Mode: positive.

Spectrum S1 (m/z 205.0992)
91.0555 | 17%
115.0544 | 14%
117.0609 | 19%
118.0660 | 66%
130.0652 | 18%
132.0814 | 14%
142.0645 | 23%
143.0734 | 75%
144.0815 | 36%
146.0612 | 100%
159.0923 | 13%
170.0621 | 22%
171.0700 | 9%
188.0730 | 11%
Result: Likely Tryptophan, NC(Cc1c[nH]c2ccccc12)C(=O)O (C11H12N2O2, [M+H]+). Class: Indoles and derivatives. (p = 0.71). It comes off at 93 s.
Annotated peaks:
91.0555: C7H7+
115.0544: C9H7+ (C2H6N2O2 lost)
118.0660: C8H8N+ (piece *c1c[nH]c2ccccc12)
130.0652: C9H8N+ indolylmethyl (quinolinium)
132.0814: C9H10N+ (piece *Cc1c[nH]c2ccccc12)
142.0645: C10H8N+ (CH5NO2 lost)
144.0815: C10H10N+ (CH3NO2 lost)
146.0612: C9H8NO+ (C2H5NO lost)
159.0923: C10H11N2+ tryptophan immonium
Possible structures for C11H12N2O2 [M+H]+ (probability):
0.71 Tryptophan, NC(Cc1c[nH]c2ccccc12)C(=O)O
0.29 none of these

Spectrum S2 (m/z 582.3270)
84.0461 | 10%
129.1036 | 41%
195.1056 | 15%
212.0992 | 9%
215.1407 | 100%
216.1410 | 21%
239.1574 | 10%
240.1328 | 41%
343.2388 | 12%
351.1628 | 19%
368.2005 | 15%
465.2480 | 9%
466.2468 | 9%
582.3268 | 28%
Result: Likely formula C26H43N7O8 ([M+H]+, ion C26H44N7O8+). Class: Polypeptides. A better scan would help confirm this. (p = 0.90). It comes off at 104 s.
Annotated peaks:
84.0461: C4H6NO+
129.1036: C6H13N2O+
239.1574: C9H23N2O5+
343.2388: C21H31N2O2+
582.3268: precursor
Possible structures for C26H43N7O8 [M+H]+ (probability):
0.14 CC(C)C(NC(=O)C1CCCN1C(=O)C(CCCCN)NC(=O)C(CCC(N)=O)NC(=O)C1CCC(=O)N1)C(=O)O (in silico)
0.86 none of these

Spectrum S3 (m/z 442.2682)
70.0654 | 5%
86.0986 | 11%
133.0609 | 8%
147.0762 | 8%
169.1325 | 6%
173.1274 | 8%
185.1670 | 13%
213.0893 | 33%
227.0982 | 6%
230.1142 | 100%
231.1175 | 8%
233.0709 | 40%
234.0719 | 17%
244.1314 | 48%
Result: Likely formula C20H35N5O6 ([M+H]+, ion C20H36N5O6+). (p = 0.82). It comes off at 106 s.
Annotated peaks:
70.0654: C4H8N+
133.0609: C4H9N2O3+
147.0762: C5H11N2O3+
169.1325: C9H17N2O+
173.1274: C8H17N2O2+
185.1670: C10H21N2O+
227.0982: C5H15N4O6+
230.1142: C9H16N3O4+
233.0709: C15H9N2O+
244.1314: C10H18N3O4+
Possible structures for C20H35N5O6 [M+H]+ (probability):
0.06 CCC(C)C(N)C(=O)NC(C(=O)N1CCCC1C(=O)NC(CC(N)=O)C(=O)O)C(C)C (in silico)
0.04 CC(C)CC(N)C(=O)NC(C(=O)N1CCCC1C(=O)NC(CC(N)=O)C(=O)O)C(C)C (in silico)
0.90 none of these

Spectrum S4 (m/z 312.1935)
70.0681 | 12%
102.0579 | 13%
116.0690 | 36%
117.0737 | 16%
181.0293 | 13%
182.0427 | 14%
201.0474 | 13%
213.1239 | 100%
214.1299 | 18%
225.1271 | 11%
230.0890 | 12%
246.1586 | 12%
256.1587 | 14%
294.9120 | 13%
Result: Tentatively Val-pro-pro, CC(C)C(N)C(=O)N1CCCC1C(=O)N1CCCC1C(=O)O or a related isomer (C15H25N3O4, [M+H]+). A better scan would help confirm this. (p = 0.66). It comes off at 106 s.
Annotated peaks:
116.0690: C5H10NO2+
182.0427: C8H8NO4+
213.1239: C10H17N2O3+ (C5H9NO lost)
246.1586: C14H20N3O+ (CH6O3 lost)
Possible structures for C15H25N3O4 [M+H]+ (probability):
0.32 Val-pro-pro, CC(C)C(N)C(=O)N1CCCC1C(=O)N1CCCC1C(=O)O
0.03 CCCC(N)C(=O)N1CCCC1C(=O)N1CCCC1C(=O)O (in silico)
0.65 none of these

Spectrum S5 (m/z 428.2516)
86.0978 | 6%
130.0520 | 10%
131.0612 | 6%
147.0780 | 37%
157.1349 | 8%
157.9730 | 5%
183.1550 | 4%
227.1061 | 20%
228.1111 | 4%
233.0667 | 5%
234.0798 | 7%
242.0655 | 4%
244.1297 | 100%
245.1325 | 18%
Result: Ion formula probably C19H34N5O6+. (p = 0.62). It comes off at 108 s.
Annotated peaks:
86.0978: C5H12N+
131.0612: C8H7N2+
147.0780: C5H11N2O3+
157.1349: C8H17N2O+
157.9730: C4NO6+
227.1061: C15H15O2+
233.0667: C10H9N4O3+
234.0798: C13H8N5+
244.1297: C10H18N3O4+
Possible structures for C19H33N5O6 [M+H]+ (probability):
0.09 CCC(C)C(NC(=O)C(C)N)C(=O)N1CCCC1C(=O)NC(CCC(N)=O)C(=O)O (in silico)
0.04 CC(C)CC(NC(=O)C(C)N)C(=O)N1CCCC1C(=O)NC(CCC(N)=O)C(=O)O (in silico)
0.87 none of these

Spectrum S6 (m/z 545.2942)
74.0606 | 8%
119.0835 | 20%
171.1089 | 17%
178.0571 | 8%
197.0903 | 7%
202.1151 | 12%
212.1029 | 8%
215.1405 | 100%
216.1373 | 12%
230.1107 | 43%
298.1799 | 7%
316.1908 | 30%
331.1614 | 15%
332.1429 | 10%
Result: Likely formula C23H40N6O9 ([M+H]+, ion C23H41N6O9+). Class: Carboxylic acids and derivatives. A better scan would help confirm this. (p = 0.89). It comes off at 110 s.
Annotated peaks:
74.0606: C3H8NO+
212.1029: C9H14N3O3+
216.1373: C14H18NO+
298.1799: C19H24NO2+
316.1908: C19H26NO3+
331.1614: C13H23N4O6+
Possible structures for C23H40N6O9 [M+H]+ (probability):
0.15 CC(C)C(NC(=O)C1CCCN1C(=O)C(NC(=O)C(CCC(N)=O)NC(=O)C(N)C(C)O)C(C)O)C(=O)O (in silico)
0.85 none of these

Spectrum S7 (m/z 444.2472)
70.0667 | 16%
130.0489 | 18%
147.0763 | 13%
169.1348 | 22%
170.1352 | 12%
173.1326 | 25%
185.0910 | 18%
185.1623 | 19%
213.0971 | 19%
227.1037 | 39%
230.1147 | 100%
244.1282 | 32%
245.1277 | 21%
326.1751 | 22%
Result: Likely formula C19H33N5O7 ([M+H]+, ion C19H34N5O7+). A better scan would help confirm this. (p = 0.81). It comes off at 111 s.
Annotated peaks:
70.0667: C4H8N+
130.0489: C5H8NO3+
147.0763: C5H11N2O3+
169.1348: C9H17N2O+
173.1326: C13H17+
185.0910: C8H13N2O3+
227.1037: C10H15N2O4+
244.1282: C10H18N3O4+

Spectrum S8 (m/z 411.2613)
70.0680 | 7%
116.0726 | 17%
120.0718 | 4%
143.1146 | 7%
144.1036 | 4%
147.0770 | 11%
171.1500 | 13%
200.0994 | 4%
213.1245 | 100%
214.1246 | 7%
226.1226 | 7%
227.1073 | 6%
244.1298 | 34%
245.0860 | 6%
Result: Tentatively CC(C)C(N)C(=O)NC(C(=O)N1CCCC1C(=O)N1CCCC1C(=O)O)C(C)C or a related isomer (C20H34N4O5, [M+H]+). (p = 0.66). It comes off at 112 s.
Annotated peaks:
144.1036: C7H14NO2+
147.0770: C5H11N2O3+
171.1500: C9H19N2O+
213.1245: C10H17N2O3+
214.1246: C14H16NO+
226.1226: C15H16NO+
244.1298: C10H18N3O4+
245.0860: C8H13N4O5+
Possible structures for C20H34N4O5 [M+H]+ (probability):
0.66 CC(C)C(N)C(=O)NC(C(=O)N1CCCC1C(=O)N1CCCC1C(=O)O)C(C)C
0.34 none of these

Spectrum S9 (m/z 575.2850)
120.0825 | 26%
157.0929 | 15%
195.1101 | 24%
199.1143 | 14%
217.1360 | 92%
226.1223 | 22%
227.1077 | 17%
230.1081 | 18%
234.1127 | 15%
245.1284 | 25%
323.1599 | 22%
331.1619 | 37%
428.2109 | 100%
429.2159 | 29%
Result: Tentatively NC(=O)CCC(NC(=O)C1CCCN1C(=O)C1CCCN1C(=O)C(N)Cc1ccccc1)C(=O)NC(CO)C(=O)O or a related isomer (C27H38N6O8, [M+H]+). A better scan would help confirm this. (p = 0.69). It comes off at 113 s.
Annotated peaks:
120.0825: C8H10N+
217.1360: C13H17N2O+
226.1223: C15H16NO+
234.1127: C13H16NO3+
245.1284: C14H17N2O2+
Possible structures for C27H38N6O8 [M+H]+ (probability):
0.69 NC(=O)CCC(NC(=O)C1CCCN1C(=O)C1CCCN1C(=O)C(N)Cc1ccccc1)C(=O)NC(CO)C(=O)O
0.31 none of these

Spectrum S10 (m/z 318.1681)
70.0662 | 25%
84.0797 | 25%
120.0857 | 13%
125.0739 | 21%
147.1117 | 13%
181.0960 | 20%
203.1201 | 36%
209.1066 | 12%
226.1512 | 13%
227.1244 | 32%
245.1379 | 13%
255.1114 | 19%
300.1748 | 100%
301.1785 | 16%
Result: Ion formula probably C18H24NO4+. A better scan would help confirm this. Much of the strong signal is not assigned to this ion. It comes off at 118 s.

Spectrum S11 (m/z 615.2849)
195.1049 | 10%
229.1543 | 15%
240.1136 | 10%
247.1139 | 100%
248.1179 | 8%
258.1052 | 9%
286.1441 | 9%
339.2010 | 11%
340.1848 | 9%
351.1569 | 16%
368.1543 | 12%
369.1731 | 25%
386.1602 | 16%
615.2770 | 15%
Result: Likely formula C26H42N6O9S ([M+H]+, ion C26H43N6O9S+). Class: Polypeptides. A better scan would help confirm this. (p = 0.89). It comes off at 118 s.
Annotated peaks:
195.1049: C8H19O3S+
229.1543: C11H21N2O3+
615.2770: precursor
Possible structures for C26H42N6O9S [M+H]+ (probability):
0.19 CSCCC(NC(=O)C1CCCN1C(=O)C(CCC(=O)O)NC(=O)C(CCCCN)NC(=O)C1CCC(=O)N1)C(=O)O (in silico)
0.81 none of these

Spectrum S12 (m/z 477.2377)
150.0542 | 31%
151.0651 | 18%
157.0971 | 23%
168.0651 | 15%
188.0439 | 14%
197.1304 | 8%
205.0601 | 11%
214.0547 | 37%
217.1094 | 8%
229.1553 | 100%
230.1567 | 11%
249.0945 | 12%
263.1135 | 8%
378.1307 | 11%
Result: Likely formula C20H36N4O7S ([M+H]+, ion C20H37N4O7S+). A better scan would help confirm this. (p = 0.81). It comes off at 119 s.
Annotated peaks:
150.0542: C8H8NO2+
157.0971: C7H13N2O2+
168.0651: C8H10NO3+
188.0439: C9H6N3O2+
205.0601: C10H9N2O3+
214.0547: C9H12NO3S+
229.1553: C11H21N2O3+
263.1135: C11H19O7+
378.1307: C14H24N3O7S+ (C6H13N lost)
Possible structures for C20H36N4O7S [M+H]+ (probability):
0.07 CCC(C)C(NC(=O)C1CCCN1C(=O)C(CCS(C)=O)NC(=O)C(N)C(C)O)C(=O)O (in silico)
0.03 CC(C)CC(NC(=O)C1CCCN1C(=O)C(CCS(C)=O)NC(=O)C(N)C(C)O)C(=O)O (in silico)
0.90 none of these

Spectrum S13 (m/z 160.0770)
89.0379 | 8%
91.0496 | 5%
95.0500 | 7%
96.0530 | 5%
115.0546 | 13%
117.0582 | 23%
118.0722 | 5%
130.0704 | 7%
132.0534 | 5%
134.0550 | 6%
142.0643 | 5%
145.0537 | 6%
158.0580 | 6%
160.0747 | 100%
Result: Ion formula probably C10H10NO+. (p = 0.86). It comes off at 121 s.
Annotated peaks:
89.0379: C7H5+ (C3H5NO lost)
95.0500: C6H7O+ (C4H3N lost)
115.0546: C9H7+ (CH3NO lost)
142.0643: C10H8N+ (H2O lost)
160.0747: precursor

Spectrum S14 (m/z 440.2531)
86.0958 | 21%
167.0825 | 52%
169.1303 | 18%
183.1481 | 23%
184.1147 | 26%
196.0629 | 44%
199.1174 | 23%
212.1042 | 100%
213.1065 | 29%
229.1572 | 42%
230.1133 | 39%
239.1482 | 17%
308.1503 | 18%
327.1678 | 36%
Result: Likely formula C20H33N5O6 ([M+H]+, ion C20H34N5O6+). A better scan would help confirm this. (p = 0.89). It comes off at 121 s.
Annotated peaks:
86.0958: C5H12N+
167.0825: C8H11N2O2+
183.1481: C10H19N2O+
196.0629: C10H6N5+
199.1174: C8H15N4O2+
212.1042: C9H14N3O3+
230.1133: C9H16N3O4+
Possible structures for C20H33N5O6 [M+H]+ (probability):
0.05 CCC(C)C(N)C(=O)N1CCCC1C(=O)NC(CC(N)=O)C(=O)N1CCCC1C(=O)O (in silico)
0.05 CC(C)CC(N)C(=O)N1CCCC1C(=O)NC(CC(N)=O)C(=O)N1CCCC1C(=O)O (in silico)
0.90 none of these

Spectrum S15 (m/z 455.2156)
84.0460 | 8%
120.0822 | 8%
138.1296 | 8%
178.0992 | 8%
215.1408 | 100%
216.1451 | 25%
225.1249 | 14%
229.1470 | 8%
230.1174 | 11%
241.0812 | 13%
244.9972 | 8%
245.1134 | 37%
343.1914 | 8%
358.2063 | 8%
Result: Likely formula C20H30N4O8 ([M+H]+, ion C20H31N4O8+). Class: Polypeptides. A better scan would help confirm this. (p = 0.90). It comes off at 121 s.
Annotated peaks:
84.0460: C4H6NO+
120.0822: C8H10N+
229.1470: C13H17N4+
230.1174: C14H16NO2+
241.0812: C10H13N2O5+
245.1134: C10H17N2O5+
Possible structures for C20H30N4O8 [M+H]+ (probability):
0.18 CC(C)C(NC(=O)C1CCCN1C(=O)C(CCC(=O)O)NC(=O)C1CCC(=O)N1)C(=O)O (in silico)
0.82 none of these

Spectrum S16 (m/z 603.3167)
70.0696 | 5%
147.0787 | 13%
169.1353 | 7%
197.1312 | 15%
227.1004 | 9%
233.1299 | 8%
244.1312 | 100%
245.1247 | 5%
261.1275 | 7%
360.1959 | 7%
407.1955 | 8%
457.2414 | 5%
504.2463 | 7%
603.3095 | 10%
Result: Tentatively CC(C)C(N)C(=O)N1CCCC1C(=O)NC(Cc1ccc(O)cc1)C(=O)N1CCCC1C(=O)NC(CCC(N)=O)C(=O)O or a related isomer (C29H42N6O8, [M+H]+). A better scan would help confirm this. (p = 0.51). It comes off at 123 s.
Annotated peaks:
169.1353: C9H17N2O+
197.1312: C15H17+
245.1247: C9H17N4O4+
504.2463: C24H34N5O7+ (C5H9NO lost)
603.3095: precursor
Possible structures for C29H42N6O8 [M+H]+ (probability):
0.51 CC(C)C(N)C(=O)N1CCCC1C(=O)NC(Cc1ccc(O)cc1)C(=O)N1CCCC1C(=O)NC(CCC(N)=O)C(=O)O
0.49 none of these

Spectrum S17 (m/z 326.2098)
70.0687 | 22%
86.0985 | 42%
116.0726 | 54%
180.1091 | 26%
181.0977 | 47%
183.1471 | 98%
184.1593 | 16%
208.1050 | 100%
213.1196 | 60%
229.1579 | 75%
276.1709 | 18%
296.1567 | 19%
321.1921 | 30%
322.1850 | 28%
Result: Ion formula probably C16H28N3O4+. A better scan would help confirm this. Much of the strong signal is not assigned to this ion. It comes off at 125 s.

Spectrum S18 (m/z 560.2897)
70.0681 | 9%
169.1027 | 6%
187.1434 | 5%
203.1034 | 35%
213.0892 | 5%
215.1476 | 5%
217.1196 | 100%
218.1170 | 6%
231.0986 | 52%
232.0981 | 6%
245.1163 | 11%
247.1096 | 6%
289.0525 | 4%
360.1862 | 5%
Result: Likely formula C24H41N5O10 ([M+H]+, ion C24H42N5O10+). Class: Polypeptides. (p = 0.89). It comes off at 125 s.
Annotated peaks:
169.1027: C13H13+
187.1434: C9H19N2O2+
203.1034: C8H15N2O4+
215.1476: C9H19N4O2+
217.1196: C9H17N2O4+
218.1170: C13H16NO2+
231.0986: C9H15N2O5+
232.0981: C13H14NO3+
245.1163: C15H17O3+
Possible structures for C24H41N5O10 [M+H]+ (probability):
0.10 CCC(C)C(NC(=O)C(CCC(=O)O)NC(=O)C(N)C(C)O)C(=O)N1CCCC1C(=O)NC(C(=O)O)C(C)O (in silico)
0.05 CC(C)CC(NC(=O)C(CCC(=O)O)NC(=O)C(N)C(C)O)C(=O)N1CCCC1C(=O)NC(C(=O)O)C(C)O (in silico)
0.85 none of these

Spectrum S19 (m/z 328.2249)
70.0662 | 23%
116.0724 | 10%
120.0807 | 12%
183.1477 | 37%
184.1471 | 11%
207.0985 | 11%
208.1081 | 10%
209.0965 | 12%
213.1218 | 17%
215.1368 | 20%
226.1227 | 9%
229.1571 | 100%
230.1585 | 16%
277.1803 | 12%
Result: Ion formula probably C16H30N3O4+. (p = 0.64). It comes off at 127 s.
Annotated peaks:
70.0662: C4H8N+
116.0724: C5H10NO2+
120.0807: C8H10N+
183.1477: C10H19N2O+
213.1218: C10H17N2O3+
215.1368: C10H19N2O3+
Possible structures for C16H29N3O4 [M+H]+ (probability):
0.22 Diprotin B, CC(C)CC(NC(=O)C1CCCN1C(=O)C(N)C(C)C)C(=O)O
0.15 CCC(C)C(NC(=O)C1CCCN1C(=O)C(N)C(C)C)C(=O)O
0.08 Ile-Pro-Val, CCC(C)C(N)C(=O)N1CCCC1C(=O)NC(C(=O)O)C(C)C
0.55 none of these

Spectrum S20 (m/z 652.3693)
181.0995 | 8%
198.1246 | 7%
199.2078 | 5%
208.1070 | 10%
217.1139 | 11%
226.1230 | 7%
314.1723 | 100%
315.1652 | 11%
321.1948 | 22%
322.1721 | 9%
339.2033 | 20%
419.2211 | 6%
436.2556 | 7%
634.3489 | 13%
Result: Likely formula C30H49N7O9 ([M+H]+, ion C30H50N7O9+). A better scan would help confirm this. (p = 0.84). It comes off at 129 s.
Annotated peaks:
181.0995: C14H13+
198.1246: C9H16N3O2+
199.2078: C13H27O+
208.1070: C10H14N3O2+
226.1230: C15H16NO+
322.1721: C11H24N5O6+
634.3489: C30H48N7O8+ (H2O lost)
Possible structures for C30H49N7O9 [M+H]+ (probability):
0.11 CC(C)CC(NC(=O)C1CCCN1C(=O)C(N)CCC(N)=O)C(=O)N1CCCC1C(=O)N1CCCC1C(=O)NC(C(=O)O)C(C)O (in silico)
0.89 none of these

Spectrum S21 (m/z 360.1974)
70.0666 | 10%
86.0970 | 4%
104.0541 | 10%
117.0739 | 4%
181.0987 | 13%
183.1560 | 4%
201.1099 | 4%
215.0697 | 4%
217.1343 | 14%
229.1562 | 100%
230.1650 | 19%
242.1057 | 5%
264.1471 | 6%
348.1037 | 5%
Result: Ion formula probably C16H30N3O4S+. (p = 0.58). It comes off at 135 s.
Annotated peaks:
70.0666: C4H8N+
86.0970: C5H12N+
104.0541: C4H10NS+
117.0739: C6H13S+
229.1562: C11H21N2O3+
230.1650: C14H20N3+
Possible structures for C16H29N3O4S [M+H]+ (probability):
0.39 Met-Pro-Ile, CCC(C)C(NC(=O)C1CCCN1C(=O)C(N)CCSC)C(=O)O
0.04 Met-Pro-Leu, CSCCC(N)C(=O)N1CCCC1C(=O)NC(CC(C)C)C(=O)O
0.57 none of these

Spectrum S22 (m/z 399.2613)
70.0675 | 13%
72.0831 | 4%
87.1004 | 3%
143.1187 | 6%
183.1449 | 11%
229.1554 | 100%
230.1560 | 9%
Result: Likely formula C19H34N4O5 ([M+H]+, ion C19H35N4O5+). (p = 0.80). It comes off at 135 s.
Annotated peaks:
143.1187: C7H15N2O+
229.1554: C11H21N2O3+
Possible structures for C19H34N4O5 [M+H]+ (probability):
0.19 CCC(C)C(NC(=O)C1CCCN1C(=O)C(NC(=O)C(C)N)C(C)C)C(=O)O
0.81 none of these

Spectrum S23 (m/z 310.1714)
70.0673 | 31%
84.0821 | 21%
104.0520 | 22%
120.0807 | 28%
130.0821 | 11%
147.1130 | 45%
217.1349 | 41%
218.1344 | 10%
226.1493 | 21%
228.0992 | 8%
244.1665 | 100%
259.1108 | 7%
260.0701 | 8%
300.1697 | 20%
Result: Ion formula probably C19H21FN3+. A better scan would help confirm this. Much of the strong signal is not assigned to this ion. It comes off at 137 s.

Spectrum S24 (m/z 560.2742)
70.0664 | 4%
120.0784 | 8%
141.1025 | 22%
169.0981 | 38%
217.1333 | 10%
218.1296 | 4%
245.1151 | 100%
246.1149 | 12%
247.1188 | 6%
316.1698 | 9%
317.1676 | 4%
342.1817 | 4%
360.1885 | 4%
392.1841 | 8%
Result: Likely CC(N)C(=O)N1CCCC1C(=O)NC(Cc1ccccc1)C(=O)N1CCCC1C(=O)NC(CCC(=O)O)C(=O)O or a close isomer (C27H37N5O8, [M+H]+). (p = 0.76). It comes off at 137 s.
Annotated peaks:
70.0664: C4H8N+
141.1025: C7H13N2O+
169.0981: C8H13N2O2+
217.1333: C13H17N2O+
218.1296: C12H16N3O+
Possible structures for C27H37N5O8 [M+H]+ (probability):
0.76 CC(N)C(=O)N1CCCC1C(=O)NC(Cc1ccccc1)C(=O)N1CCCC1C(=O)NC(CCC(=O)O)C(=O)O
0.24 none of these

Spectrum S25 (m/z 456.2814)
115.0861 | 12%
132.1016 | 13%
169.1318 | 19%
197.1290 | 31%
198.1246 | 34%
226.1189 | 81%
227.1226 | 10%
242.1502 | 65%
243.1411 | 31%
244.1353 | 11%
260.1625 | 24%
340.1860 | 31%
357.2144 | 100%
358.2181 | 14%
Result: Likely formula C21H37N5O6 ([M+H]+, ion C21H38N5O6+). A better scan would help confirm this. (p = 0.81). It comes off at 140 s.
Annotated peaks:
115.0861: C5H11N2O+
132.1016: C6H14NO2+
197.1290: C10H17N2O2+
198.1246: C9H16N3O2+
226.1189: C10H16N3O3+
242.1502: C11H20N3O3+
244.1353: C15H18NO2+
340.1860: C16H26N3O5+
357.2144: C16H29N4O5+ (C5H9NO lost)
Possible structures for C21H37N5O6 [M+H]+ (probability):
0.06 CC(C)CC(NC(=O)C(CCC(N)=O)NC(=O)C1CCCN1C(=O)C(N)C(C)C)C(=O)O (in silico)
0.04 CCC(C)C(NC(=O)C(CCC(N)=O)NC(=O)C1CCCN1C(=O)C(N)C(C)C)C(=O)O (in silico)
0.90 none of these

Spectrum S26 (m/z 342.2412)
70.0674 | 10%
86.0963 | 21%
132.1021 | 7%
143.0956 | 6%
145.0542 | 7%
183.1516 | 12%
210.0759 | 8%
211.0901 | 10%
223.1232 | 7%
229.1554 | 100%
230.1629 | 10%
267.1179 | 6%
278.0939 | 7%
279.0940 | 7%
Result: Ion formula probably C17H32N3O4+. (p = 0.57). It comes off at 141 s.
Annotated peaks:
86.0963: C5H12N+
132.1021: C6H14NO2+
229.1554: C11H21N2O3+
Possible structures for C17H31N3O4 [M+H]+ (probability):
0.30 diprotin A, CCC(C)C(N)C(=O)N1CCCC1C(=O)NC(C(=O)O)C(C)CC
0.70 none of these

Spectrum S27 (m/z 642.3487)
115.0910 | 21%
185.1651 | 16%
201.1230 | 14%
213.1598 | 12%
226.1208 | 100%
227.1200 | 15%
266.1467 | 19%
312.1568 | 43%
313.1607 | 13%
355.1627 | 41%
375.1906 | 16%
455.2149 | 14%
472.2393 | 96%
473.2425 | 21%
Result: Ion formula probably C28H48N7O10+. A better scan would help confirm this. (p = 0.74). It comes off at 141 s.
Annotated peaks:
185.1651: C10H21N2O+
201.1230: C9H17N2O3+
213.1598: C11H21N2O2+
227.1200: C14H15N2O+

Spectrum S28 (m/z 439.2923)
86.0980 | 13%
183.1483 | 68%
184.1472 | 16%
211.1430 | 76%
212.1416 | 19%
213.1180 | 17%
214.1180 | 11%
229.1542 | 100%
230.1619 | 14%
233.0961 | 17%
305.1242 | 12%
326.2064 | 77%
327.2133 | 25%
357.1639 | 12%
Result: Likely formula C22H38N4O5 ([M+H]+, ion C22H39N4O5+). Class: Polypeptides. A better scan would help confirm this. (p = 0.88). It comes off at 142 s.
Annotated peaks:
86.0980: C5H12N+
183.1483: C10H19N2O+
211.1430: C11H19N2O2+
213.1180: C5H17N4O5+
214.1180: C9H16N3O3+
229.1542: C11H21N2O3+
233.0961: C17H13O+
326.2064: C16H28N3O4+
327.2133: C18H31O5+
Possible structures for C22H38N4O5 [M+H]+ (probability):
0.06 CCC(C)C(N)C(=O)N1CCCC1C(=O)NC(CC(C)C)C(=O)N1CCCC1C(=O)O (in silico)
0.05 CC(C)CC(N)C(=O)N1CCCC1C(=O)NC(CC(C)C)C(=O)N1CCCC1C(=O)O (in silico)
0.03 CCC(C)C(NC(=O)C1CCCN1C(=O)C(N)CC(C)C)C(=O)N1CCCC1C(=O)O (in silico)
0.86 none of these

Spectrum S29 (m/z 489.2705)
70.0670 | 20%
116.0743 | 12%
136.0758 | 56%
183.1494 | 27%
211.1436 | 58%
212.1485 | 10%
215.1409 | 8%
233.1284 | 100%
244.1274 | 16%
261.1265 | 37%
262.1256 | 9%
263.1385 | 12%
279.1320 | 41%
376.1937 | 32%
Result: Tentatively CC(C)CC(N)C(=O)N1CCCC1C(=O)NC(Cc1ccc(O)cc1)C(=O)N1CCCC1C(=O)O or a related isomer (C25H36N4O6, [M+H]+). Class: Polypeptides. (p = 0.52). It comes off at 144 s.
Annotated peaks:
70.0670: C4H8N+
136.0758: C8H10NO+
183.1494: C10H19N2O+
211.1436: C11H19N2O2+
233.1284: C13H17N2O2+
244.1274: C10H18N3O4+
261.1265: C19H17O+
263.1385: C14H19N2O3+
376.1937: C24H26NO3+
Possible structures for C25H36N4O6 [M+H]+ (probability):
0.34 CC(C)CC(N)C(=O)N1CCCC1C(=O)NC(Cc1ccc(O)cc1)C(=O)N1CCCC1C(=O)O
0.06 CCC(C)C(N)C(=O)N1CCCC1C(=O)NC(Cc1ccc(O)cc1)C(=O)N1CCCC1C(=O)O (in silico)
0.60 none of these

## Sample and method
Species: Pseudomonas aeruginosa
Acquired on: microTOF LC
Preparation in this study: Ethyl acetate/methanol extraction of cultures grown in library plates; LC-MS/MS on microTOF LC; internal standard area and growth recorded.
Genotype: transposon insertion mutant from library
Extract: ethyl acetate/methanol
Strain: PA14
Title: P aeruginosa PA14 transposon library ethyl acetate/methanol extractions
Tags: proteomics
Repository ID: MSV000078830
